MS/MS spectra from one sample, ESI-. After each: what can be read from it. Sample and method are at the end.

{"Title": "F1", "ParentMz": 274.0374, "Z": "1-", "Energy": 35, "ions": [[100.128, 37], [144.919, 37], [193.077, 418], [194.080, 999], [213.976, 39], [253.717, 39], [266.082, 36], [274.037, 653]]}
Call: The ion is C13H9N2O3S-. The selected precursor is its M+1 isotope peak. Elutes at 356 s.

{"Title": "F2", "ParentMz": 341.0215, "Energy": 35, "ions": [[112.986, 42, "C2H2NaO4-"], [146.966, 55], [162.078, 105], [163.081, 50], [166.003, 49], [193.077, 561, "C13H9N2- (piece *c1ccc2nc(-c3ccccc3)[nH]c2c1)"], [228.283, 39], [273.034, 999, "C13H9N2O3S- loss of CHNaO2"], [274.037, 65]]}
Call: [M-H+HCOONa]- of C13H10N2O3S, probably Ensulizole, O=S(=O)(O)c1ccc2nc(-c3ccccc3)[nH]c2c1. Another ion of the same compound would help confirm this. Confidence 0.84. Elutes at 356 s.

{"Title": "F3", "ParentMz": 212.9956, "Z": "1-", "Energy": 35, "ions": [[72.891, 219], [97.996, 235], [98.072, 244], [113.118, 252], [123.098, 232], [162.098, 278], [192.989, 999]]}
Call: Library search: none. No formula scored well. Precursor loses HF to 192.989. Elutes at 491 s.

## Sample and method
Organism: Vibrio cholerae
Mass spectrometer: Thermo Fusion Orbitrap
Study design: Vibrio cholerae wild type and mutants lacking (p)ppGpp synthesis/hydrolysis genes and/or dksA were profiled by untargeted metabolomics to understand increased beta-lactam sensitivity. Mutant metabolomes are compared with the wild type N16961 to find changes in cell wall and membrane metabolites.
Method: rp neg
Material: bacterial cells
Strain: N16961 background
Sample: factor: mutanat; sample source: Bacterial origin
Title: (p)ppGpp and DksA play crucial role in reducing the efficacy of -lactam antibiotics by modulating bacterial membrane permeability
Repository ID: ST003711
